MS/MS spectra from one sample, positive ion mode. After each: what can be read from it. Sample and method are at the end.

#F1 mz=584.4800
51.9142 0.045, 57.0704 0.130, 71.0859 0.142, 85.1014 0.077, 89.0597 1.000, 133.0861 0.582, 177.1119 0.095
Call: No confident match or formula. It comes off at 10.9 min.

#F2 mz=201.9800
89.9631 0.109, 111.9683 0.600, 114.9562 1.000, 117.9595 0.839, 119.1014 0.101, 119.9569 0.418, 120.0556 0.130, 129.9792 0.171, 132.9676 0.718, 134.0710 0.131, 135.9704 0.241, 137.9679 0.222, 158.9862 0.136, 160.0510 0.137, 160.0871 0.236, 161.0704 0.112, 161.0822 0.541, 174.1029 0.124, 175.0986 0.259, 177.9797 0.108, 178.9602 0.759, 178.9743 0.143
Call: Likely inorganic or metal-containing ion. It comes off at 10.9 min.

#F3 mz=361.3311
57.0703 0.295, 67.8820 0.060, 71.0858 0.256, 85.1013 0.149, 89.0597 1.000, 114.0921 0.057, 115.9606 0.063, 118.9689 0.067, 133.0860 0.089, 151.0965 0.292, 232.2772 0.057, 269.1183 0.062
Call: Tentatively 2-[2-(2-pentadecoxyethoxy)ethoxy]ethanol, CCCCCCCCCCCCCCCOCCOCCOCCO or a related isomer (C21H44O4, [M+H]+). It comes off at 11.0 min.
Peak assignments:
- 151.0965: C6H15O4+
- 85.1013: C6H13+
- 71.0858: C5H11+
- 57.0703: C4H9+
Candidates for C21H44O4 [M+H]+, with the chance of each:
- 2-[2-(2-pentadecoxyethoxy)ethoxy]ethanol, CCCCCCCCCCCCCCCOCCOCCOCCO (38%)
- something else (62%)

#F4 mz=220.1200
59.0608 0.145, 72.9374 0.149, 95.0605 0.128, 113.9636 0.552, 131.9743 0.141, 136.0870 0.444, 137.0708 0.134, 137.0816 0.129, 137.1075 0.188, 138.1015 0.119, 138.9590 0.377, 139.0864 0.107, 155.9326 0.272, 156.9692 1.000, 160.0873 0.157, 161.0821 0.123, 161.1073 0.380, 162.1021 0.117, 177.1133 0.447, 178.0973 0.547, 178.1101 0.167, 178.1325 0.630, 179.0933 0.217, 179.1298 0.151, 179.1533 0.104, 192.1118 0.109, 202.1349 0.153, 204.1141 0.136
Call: Tentative composition C10H14N5O+. This spectrum alone may not be enough to confirm it. It comes off at 11.0 min.

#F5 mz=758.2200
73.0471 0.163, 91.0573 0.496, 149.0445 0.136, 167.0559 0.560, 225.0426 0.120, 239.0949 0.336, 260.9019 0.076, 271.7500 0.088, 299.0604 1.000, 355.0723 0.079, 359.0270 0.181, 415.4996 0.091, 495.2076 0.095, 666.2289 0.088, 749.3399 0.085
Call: Likely siloxane background ion. It comes off at 11.2 min.

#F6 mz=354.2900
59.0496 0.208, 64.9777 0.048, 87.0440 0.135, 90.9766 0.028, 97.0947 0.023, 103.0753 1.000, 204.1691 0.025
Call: Unknown. It comes off at 12.2 min.

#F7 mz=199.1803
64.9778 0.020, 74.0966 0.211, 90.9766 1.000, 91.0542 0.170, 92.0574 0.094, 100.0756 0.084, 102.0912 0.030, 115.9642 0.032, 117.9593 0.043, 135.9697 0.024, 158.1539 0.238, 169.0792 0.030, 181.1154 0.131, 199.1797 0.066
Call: Tentative composition C11H23N2O+. Some main peaks are unassigned, so the spectrum may be mixed. It comes off at 13.2 min.

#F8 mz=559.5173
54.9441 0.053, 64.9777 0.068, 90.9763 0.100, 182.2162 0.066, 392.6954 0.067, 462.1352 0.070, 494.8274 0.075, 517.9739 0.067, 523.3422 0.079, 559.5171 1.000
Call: Likely inorganic or metal-containing ion. It comes off at 13.3 min.

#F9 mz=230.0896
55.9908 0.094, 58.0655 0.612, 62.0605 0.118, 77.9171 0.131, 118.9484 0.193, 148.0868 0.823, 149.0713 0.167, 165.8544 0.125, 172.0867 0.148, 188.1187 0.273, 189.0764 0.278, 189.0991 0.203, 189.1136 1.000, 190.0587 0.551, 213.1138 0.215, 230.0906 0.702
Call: Tentative composition C10H13N3NaO2+. Another ion of the same compound would help confirm this. It comes off at 13.7 min.
Peak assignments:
- 230.0906: C10H13N3NaO2+ (precursor)
- 190.0587: C7H9N3NaO2+ (C3H4 lost)
- 189.0764: C9H12NNaO2+•
- 172.0867: C10H10N3+ (H3NaO2 lost)
- 149.0713: C8H9N2O+ (C2H4NNaO lost)
- 148.0868: C8H10N3+ (C2H3NaO2 lost)
- 62.0605: C2H8NO+ (C8H5N2NaO lost)
- 58.0655: C3H8N+ (C7H5N2NaO2 lost)

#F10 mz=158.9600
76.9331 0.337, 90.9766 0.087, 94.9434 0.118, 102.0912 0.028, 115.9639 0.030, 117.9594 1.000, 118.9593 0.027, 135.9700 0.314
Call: Likely inorganic or metal-containing ion. It comes off at 13.9 min.

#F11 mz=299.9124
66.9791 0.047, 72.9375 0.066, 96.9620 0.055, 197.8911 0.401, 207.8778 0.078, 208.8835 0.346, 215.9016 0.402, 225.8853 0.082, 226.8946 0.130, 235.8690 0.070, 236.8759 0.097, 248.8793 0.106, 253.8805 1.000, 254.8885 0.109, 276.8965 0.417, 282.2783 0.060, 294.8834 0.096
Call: Likely inorganic or metal-containing ion. It comes off at 14.0 min.

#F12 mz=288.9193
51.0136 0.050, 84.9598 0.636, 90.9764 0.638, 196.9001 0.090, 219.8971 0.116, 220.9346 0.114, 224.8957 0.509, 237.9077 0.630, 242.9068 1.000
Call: Likely inorganic or metal-containing ion. It comes off at 14.2 min.

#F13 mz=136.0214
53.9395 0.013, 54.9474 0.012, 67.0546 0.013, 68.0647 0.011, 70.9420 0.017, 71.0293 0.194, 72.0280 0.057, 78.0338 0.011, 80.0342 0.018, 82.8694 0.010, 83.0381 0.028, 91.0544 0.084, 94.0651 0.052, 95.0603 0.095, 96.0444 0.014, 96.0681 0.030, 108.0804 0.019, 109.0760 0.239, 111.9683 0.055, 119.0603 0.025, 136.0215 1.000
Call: Tentative composition C7H6NS+. This spectrum alone may not be enough to confirm it. It comes off at 14.2 min.

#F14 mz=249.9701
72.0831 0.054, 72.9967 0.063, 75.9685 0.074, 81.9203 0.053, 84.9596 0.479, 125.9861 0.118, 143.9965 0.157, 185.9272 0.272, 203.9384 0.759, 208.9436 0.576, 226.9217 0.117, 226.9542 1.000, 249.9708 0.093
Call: Likely inorganic or metal-containing ion. It comes off at 14.2 min.

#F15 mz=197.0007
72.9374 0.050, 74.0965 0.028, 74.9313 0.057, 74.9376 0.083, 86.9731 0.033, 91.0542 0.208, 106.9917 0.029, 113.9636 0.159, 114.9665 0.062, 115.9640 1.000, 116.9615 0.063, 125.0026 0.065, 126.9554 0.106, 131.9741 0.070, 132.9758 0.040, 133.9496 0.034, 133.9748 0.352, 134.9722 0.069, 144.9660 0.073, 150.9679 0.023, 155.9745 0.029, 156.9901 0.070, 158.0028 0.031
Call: Likely inorganic or metal-containing ion. It comes off at 14.3 min.

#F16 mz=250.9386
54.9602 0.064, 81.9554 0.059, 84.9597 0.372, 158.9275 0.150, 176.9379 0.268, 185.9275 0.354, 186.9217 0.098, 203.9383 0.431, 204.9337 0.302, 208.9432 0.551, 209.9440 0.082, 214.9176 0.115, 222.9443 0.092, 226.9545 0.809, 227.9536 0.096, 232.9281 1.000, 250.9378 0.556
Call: Likely inorganic or metal-containing ion. It comes off at 14.8 min.

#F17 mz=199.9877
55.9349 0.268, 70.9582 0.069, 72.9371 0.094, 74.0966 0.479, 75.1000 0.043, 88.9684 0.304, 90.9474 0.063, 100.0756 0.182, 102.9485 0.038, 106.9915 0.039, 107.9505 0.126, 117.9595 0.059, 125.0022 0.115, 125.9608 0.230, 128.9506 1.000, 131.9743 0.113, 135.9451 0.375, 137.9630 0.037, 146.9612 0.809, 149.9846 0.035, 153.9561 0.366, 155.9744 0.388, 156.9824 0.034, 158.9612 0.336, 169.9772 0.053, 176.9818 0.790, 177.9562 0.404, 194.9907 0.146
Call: Likely inorganic or metal-containing ion. It comes off at 15.8 min.

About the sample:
Acquired on: Q Exactive
Run type: blank
Method: C18 RP-UHPLC positive, Q Exactive
Dataset: cheese cultures - Jan 2018
